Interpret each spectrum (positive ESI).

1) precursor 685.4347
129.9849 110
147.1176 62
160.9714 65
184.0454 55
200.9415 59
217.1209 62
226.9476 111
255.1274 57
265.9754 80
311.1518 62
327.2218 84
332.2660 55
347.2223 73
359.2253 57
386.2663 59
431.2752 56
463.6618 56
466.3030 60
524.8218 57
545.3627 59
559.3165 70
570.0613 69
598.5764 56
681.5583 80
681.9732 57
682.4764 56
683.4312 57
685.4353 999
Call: Ion formula probably C42H63NaO4P+. This ion alone may not settle the call. Retention time: 8.5 min.

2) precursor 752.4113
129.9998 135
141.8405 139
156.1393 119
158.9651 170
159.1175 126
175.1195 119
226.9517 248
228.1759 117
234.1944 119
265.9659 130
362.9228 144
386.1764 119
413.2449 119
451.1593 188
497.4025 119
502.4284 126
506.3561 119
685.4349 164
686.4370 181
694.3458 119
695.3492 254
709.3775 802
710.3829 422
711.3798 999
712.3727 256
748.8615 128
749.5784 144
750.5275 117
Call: Unknown. Retention time: 8.5 min.

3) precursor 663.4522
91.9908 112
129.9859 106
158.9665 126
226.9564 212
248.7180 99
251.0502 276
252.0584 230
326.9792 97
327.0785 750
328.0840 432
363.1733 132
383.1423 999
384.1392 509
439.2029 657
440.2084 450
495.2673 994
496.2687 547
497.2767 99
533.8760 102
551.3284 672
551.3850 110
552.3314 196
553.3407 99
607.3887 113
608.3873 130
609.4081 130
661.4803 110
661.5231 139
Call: [M+H]+ of C42H63O4P; best candidate, uncertain: Tris(2,4-di-tert-butylphenyl)phosphate, CC(C)(C)c1ccc(OP(=O)(Oc2ccc(C(C)(C)C)cc2C(C)(C)C)Oc2ccc(C(C)(C)C)cc2C(C)(C)C)c(C(C)(C)C)c1. Retention time: 8.6 min.
Assigned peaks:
328.0840 = C18H17O4P+•
383.1423 = C22H24O4P+
439.2029 = C26H32O4P+
440.2084 = C26H33O4P+•
495.2673 = C30H40O4P+
551.3284 = C34H48O4P+
553.3407 = C34H50O4P+
607.3887 = C38H56O4P+
609.4081 = C38H58O4P+
Ranked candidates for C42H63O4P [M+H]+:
Tris(2,4-di-tert-butylphenyl)phosphate, CC(C)(C)c1ccc(OP(=O)(Oc2ccc(C(C)(C)C)cc2C(C)(C)C)Oc2ccc(C(C)(C)C)cc2C(C)(C)C)c(C(C)(C)C)c1 0.55
tris[4-(2,4,4-trimethylpentan-2-yl)phenyl] phosphate, CC(C)(C)CC(C)(C)c1ccc(OP(=O)(Oc2ccc(C(C)(C)CC(C)(C)C)cc2)Oc2ccc(C(C)(C)CC(C)(C)C)cc2)cc1 0.04
something else 0.41

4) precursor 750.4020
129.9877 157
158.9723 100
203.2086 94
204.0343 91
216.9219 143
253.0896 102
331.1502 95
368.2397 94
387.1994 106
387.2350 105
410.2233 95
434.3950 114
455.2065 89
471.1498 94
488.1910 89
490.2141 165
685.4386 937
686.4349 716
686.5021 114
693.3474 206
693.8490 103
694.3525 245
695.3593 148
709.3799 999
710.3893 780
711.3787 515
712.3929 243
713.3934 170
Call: Unknown. Retention time: 8.6 min.

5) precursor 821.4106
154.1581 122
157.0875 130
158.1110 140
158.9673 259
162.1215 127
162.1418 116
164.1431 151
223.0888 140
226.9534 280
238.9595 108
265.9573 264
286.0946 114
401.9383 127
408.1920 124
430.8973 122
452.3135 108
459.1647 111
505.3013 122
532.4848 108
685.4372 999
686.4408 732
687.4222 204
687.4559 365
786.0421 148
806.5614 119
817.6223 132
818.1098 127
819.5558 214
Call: Unknown. Retention time: 8.6 min.

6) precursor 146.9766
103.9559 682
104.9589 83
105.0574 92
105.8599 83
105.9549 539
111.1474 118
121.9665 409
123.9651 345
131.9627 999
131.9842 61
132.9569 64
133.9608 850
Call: Likely inorganic or metal-containing ion. Retention time: 8.9 min.

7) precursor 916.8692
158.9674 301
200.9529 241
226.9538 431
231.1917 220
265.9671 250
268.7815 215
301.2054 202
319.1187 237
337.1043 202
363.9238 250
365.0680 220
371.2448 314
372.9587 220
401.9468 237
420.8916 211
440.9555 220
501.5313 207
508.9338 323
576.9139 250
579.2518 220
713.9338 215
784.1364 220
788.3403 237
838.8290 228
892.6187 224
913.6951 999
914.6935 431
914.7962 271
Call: Ion formula probably C59H114NO5+. Some main peaks are unassigned, so the spectrum may be mixed. Retention time: 8.9 min.

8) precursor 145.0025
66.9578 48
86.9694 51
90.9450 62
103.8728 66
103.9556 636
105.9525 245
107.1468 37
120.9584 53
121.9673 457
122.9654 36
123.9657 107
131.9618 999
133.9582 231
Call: Likely inorganic or metal-containing ion. Retention time: 9.0 min.

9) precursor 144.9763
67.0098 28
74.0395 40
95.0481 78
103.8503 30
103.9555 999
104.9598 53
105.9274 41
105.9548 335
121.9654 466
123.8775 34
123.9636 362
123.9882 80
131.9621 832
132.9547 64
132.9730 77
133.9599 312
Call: Likely inorganic or metal-containing ion. Retention time: 9.2 min.

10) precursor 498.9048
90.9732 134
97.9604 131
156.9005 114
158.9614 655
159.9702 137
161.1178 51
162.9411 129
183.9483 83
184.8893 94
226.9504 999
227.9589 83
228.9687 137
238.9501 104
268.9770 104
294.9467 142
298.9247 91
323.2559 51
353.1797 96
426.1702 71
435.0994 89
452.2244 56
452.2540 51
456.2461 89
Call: Likely inorganic or metal-containing ion. A better scan would help confirm this. Retention time: 9.6 min.

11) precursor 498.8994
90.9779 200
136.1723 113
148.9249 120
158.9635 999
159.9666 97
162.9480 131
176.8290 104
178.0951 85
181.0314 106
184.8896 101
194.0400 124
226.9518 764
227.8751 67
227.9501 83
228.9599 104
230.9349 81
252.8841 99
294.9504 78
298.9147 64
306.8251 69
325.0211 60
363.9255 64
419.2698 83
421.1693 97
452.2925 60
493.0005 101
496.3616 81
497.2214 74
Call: Likely inorganic or metal-containing ion. A better scan would help confirm this. Retention time: 9.6 min.

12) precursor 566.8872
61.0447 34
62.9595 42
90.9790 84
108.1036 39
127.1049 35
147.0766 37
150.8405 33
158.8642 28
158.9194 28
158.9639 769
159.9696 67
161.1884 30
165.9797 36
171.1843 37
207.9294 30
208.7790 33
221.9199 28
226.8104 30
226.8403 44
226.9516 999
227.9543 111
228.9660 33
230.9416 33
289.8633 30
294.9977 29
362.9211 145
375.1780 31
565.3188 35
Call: Reads as salt cluster ion (C8O8F12Na5+). Retention time: 9.6 min.

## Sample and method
Study organism: Homo sapiens
Acquired on: maXis
Preparation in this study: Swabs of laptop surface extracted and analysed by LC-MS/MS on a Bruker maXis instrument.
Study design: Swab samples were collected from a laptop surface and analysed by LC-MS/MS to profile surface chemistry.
Reinjection: yes
Setting: laptop surface
Material: laptop surface swab
Study: laptop v3
